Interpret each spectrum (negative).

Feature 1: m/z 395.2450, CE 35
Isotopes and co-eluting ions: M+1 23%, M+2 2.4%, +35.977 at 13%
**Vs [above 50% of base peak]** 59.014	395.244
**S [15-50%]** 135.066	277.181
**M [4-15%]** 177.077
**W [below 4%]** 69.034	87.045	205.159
[M-H]- of C22H36O6, probably CC(C)(C)c1cc(CCC(=O)OCC(CO)(CO)CO)cc(C(C)(C)C)c1O. RT 9.7 min.
Possible structures for C22H36O6 [M-H]- (probability): CC(C)(C)c1cc(CCC(=O)OCC(CO)(CO)CO)cc(C(C)(C)C)c1O (0.73); CCCCc1cc(CCC(=O)OCC(CO)(CO)CO)cc(CCCC)c1O (0.03); other (0.24)

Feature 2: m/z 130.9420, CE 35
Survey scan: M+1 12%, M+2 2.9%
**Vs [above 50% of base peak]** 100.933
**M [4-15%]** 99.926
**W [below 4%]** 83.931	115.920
Reads as inorganic or metal-containing ion. RT 9.7 min.

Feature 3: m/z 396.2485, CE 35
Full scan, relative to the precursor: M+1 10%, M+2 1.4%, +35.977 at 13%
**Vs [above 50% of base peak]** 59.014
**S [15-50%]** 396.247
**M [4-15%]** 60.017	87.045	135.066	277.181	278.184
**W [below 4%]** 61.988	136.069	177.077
Tentatively CC(C)(C)c1cc(CCC(=O)OCC(CO)(CO)CO)cc(C(C)(C)C)c1O (C22H36O6, [M-H]-). What was isolated is the M+1 isotope of that ion. RT 9.7 min.

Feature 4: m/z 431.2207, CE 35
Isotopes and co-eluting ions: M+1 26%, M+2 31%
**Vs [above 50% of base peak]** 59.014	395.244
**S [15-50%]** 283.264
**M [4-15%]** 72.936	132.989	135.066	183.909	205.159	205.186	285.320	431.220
The ion is C22H36ClO6-. RT 9.7 min.

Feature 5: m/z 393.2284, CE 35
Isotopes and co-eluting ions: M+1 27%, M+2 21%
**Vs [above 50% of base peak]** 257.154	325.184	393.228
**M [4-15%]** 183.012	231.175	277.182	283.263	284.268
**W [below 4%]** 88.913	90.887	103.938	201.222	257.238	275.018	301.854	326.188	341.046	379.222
Losses from the precursor: C6H10O5 to 231.175. Ion C22H33O6-, likely [M-H]- of C22H34O6; structure open. RT 9.8 min.
Possible structures for C22H34O6 [M-H]- (probability): CC(C)(C)c1cc(C=CC(=O)OCC(CO)(CO)CO)cc(C(C)(C)C)c1O (in silico) (0.20); other (0.80)

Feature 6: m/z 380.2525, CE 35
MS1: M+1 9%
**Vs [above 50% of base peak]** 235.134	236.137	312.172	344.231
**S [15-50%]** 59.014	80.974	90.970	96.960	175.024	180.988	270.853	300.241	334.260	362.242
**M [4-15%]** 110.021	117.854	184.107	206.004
Losses from the precursor: H2O to 362.242, 2 H2O to 344.231. The ion is C22H35O5-. What was isolated is the M+1 isotope of that ion. RT 9.8 min.

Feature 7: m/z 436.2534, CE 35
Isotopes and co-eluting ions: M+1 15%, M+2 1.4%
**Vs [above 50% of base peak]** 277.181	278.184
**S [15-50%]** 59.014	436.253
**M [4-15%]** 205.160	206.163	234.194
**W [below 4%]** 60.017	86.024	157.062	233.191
Ion C23H35N2O6-, likely [M-H]- of C23H36N2O6; structure open. Class: Carboxylic acids and derivatives. What was isolated is the M+1 isotope of that ion. RT 9.8 min.

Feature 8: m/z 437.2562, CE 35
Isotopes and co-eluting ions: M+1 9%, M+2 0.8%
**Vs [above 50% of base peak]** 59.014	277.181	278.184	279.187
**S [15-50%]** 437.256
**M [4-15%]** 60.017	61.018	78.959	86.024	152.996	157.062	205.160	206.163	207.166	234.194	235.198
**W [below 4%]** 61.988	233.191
No annotation. RT 9.8 min.

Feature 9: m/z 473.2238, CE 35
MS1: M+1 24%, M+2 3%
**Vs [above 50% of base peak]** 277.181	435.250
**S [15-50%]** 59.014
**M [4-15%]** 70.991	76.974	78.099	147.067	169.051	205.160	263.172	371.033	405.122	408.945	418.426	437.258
Ion C23H36ClN2O6-, likely [M+Cl]- of C23H36N2O6; structure open. Class: Carboxylic acids and derivatives. What was isolated is the M+2 isotope of that ion. RT 9.8 min.

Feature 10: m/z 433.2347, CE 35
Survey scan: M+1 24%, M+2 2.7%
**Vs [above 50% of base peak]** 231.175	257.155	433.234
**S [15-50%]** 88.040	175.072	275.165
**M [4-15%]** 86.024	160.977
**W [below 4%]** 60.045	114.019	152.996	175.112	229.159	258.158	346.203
Best ion formula, uncertain: C23H33N2O6-. RT 9.9 min.

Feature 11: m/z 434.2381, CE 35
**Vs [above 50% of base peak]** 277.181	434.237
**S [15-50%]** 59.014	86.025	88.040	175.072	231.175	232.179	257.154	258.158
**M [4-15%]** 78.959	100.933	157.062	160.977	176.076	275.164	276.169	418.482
Ion C23H33N2O6-, likely [M-H]- of C23H34N2O6; structure open. What was isolated is the M+1 isotope of that ion. RT 9.9 min.

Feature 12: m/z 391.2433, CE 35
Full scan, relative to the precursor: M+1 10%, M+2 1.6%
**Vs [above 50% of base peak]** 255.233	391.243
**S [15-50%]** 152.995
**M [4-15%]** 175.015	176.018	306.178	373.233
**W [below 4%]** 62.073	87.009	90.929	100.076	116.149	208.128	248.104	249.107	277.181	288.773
Losses from the precursor: H2O to 373.233. Best ion formula, uncertain: C21H32N3O4-. What was isolated is the M+1 isotope of that ion. RT 9.9 min.

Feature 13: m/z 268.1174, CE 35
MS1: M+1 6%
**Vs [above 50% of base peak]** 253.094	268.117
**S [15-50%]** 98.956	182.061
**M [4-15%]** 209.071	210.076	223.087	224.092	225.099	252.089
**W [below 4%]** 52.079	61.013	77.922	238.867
The ion is C16H15N2O2-. What was isolated is the M+1 isotope of that ion. RT 9.9 min.

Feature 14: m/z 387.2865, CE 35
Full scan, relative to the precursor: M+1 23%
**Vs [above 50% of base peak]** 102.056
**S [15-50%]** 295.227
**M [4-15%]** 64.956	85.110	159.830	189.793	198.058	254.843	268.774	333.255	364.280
Best ion formula, uncertain: C20H39N2O5-. RT 9.9 min.
Possible structures for C19H38N2O3 [M+HCOO]- (probability): Lauramidopropyl betaine, CCCCCCCCCCCC(=O)NCCC[N+](C)(C)CC(=O)[O-] (0.31); other (0.69)

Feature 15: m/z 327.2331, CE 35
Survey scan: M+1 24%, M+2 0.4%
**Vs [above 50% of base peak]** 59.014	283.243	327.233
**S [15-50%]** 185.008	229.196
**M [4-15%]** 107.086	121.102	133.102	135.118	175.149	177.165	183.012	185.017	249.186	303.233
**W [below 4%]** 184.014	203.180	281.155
Losses from the precursor: CO2 to 283.243. Ion C22H31O2-, likely [M-H]- of C22H32O2; structure open. Class: Fatty Acyls. RT 9.9 min.

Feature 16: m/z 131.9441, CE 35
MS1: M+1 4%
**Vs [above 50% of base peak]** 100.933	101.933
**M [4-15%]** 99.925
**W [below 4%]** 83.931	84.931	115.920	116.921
Reads as inorganic or metal-containing ion. RT 10.0 min.

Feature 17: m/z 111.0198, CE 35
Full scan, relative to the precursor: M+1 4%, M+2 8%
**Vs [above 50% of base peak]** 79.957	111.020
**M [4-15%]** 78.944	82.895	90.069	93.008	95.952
Reads as inorganic or metal-containing ion. RT 10.0 min.

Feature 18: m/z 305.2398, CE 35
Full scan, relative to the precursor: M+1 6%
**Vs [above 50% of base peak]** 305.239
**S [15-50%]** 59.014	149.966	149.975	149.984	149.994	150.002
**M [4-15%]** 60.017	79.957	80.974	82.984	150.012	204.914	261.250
Losses from the precursor: CO2 to 261.250. Best ion formula, uncertain: C20H31O2-. What was isolated is the M+2 isotope of that ion. RT 10.0 min.

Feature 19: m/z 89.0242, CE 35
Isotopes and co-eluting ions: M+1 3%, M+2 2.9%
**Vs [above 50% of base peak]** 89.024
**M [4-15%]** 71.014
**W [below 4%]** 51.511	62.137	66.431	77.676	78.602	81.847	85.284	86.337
Losses from the precursor: H2O to 71.014. The ion is C3H5O3-. A better scan would help confirm this. RT 10.0 min.

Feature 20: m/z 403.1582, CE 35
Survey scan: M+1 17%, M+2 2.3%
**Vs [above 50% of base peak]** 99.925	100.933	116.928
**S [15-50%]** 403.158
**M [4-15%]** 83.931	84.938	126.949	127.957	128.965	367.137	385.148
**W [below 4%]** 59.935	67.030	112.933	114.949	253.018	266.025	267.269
Reads as iron adduct ion (FeC18H34NO3Cl-). RT 10.0 min.

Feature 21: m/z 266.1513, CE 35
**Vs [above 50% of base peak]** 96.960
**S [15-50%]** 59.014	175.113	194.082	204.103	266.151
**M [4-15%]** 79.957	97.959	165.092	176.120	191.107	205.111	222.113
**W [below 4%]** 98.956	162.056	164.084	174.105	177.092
Likely Dodecyl sulfate, CCCCCCCCCCCCOS(=O)(=O)O or a close isomer (C12H26O4S, [M-H]-). Class: Organic sulfuric acids and derivatives. What was isolated is the M+1 isotope of that ion. The spectrum may be mixed. RT 10.0 min.

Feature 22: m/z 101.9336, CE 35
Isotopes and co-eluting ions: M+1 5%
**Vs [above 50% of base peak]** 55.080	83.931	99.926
Reads as inorganic or metal-containing ion. A better scan would help confirm this. RT 10.0 min.

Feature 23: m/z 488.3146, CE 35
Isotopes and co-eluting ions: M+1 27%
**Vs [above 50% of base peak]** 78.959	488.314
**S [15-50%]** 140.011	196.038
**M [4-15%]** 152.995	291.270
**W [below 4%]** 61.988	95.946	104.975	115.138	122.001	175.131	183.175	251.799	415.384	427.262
A weak lead: LPE O-20:3, C25H48NO6P, [M-H]-. RT 10.0 min.

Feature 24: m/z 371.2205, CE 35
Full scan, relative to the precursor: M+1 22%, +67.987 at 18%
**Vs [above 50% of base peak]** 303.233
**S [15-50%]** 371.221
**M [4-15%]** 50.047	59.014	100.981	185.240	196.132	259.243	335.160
Likely the lipid FA 20:4 (C20H32O2, [M-H+HCOONa]-). This ion alone may not settle the call. RT 10.0 min.

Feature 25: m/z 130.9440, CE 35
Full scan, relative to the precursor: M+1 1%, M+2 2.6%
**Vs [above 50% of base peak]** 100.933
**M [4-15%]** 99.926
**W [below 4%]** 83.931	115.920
Reads as inorganic or metal-containing ion. RT 10.0 min.

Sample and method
Source: Homo sapiens
Mass spectrometer: Thermo Fusion Tribrid Orbitrap
Study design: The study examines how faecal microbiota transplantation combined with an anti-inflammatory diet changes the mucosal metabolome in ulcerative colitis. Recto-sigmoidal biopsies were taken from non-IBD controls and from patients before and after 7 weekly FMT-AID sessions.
This injection: treatment: before FMT-AID; material: colon biopsy; clinical group: ulcerative colitis; sample source: Biopsy; factor: Pre-FMT
Project: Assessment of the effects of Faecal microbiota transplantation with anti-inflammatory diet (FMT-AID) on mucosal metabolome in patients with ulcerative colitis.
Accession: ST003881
